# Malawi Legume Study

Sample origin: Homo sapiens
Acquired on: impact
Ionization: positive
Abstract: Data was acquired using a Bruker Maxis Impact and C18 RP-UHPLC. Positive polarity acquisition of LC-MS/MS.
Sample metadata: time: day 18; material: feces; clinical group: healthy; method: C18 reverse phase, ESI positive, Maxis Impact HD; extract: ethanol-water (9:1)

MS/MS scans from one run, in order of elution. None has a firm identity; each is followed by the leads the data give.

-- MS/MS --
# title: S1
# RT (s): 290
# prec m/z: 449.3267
413.3067 (1.00) C27H41O3+ (loss of 2 H2O), 431.3181 (0.41) C27H43O4+ (loss of H2O), 414.3071 (0.37), 432.3226 (0.11)
253.1988 (0.07), 145.1000 (0.06), 139.1117 (0.05) C9H15O+, 411.2901 (0.05)
413.2112 (0.05), 227.1803 (0.05) C17H23+, 147.1155 (0.05), 449.3242 (0.04) C27H45O5+ (precursor)
429.2385 (0.04), 214.1698 (0.04), 161.1374 (0.04), 181.1047 (0.04)
414.2645 (0.04), 433.2419 (0.04)
ID: C27H45O5+; most likely C27H44O5 as [M+H]+. No structure assigned.

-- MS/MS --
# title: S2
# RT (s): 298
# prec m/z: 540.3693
504.3466 (1.00) C33H46NO3+ (loss of 2 H2O), 162.1146 (0.42) C7H16NO3+, 522.3584 (0.33) C33H48NO4+ (loss of H2O), 166.0887 (0.33)
120.0818 (0.26) C8H10N+, 523.3506 (0.21), 339.2715 (0.21) C24H35O+, 505.3489 (0.19)
167.0755 (0.08), 121.0876 (0.08), 356.2178 (0.08), 501.2306 (0.08)
506.3745 (0.07), 201.1455 (0.07), 131.0518 (0.07), 358.1066 (0.06)
149.1372 (0.06), 369.7213 (0.06)
ID: Tentatively Phe-DCA, CC(CCC(=O)NC(Cc1ccccc1)C(=O)O)C1CCC2C3CCC4CC(O)CCC4(C)C3CC(O)C12C or a related isomer (C33H49NO5, [M+H]+).
Candidates for C33H49NO5 [M+H]+, with the chance of each: Phe-DCA, CC(CCC(=O)NC(Cc1ccccc1)C(=O)O)C1CCC2C3CCC4CC(O)CCC4(C)C3CC(O)C12C 20% | Phenylalanine conjugated chenodeoxycholic acid, CC(CCC(=O)NC(Cc1ccccc1)C(=O)O)C1CCC2C3C(O)CC4CC(O)CCC4(C)C3CCC12C 17% | COC(=O)C(NC(=O)CCC(C)C1CCC2C3CCC4CC(O)CCC4(C)C3CC(O)C12C)c1ccccc1 5% | not listed 58%

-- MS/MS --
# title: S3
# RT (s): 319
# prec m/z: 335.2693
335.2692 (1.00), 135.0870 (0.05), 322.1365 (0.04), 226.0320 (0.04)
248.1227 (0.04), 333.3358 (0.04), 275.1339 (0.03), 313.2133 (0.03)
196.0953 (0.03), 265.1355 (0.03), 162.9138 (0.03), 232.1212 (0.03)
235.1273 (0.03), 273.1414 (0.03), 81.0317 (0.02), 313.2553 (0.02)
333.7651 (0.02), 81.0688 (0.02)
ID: The ion is C18H36N2NaO2+. Another ion of the same compound would help confirm this.
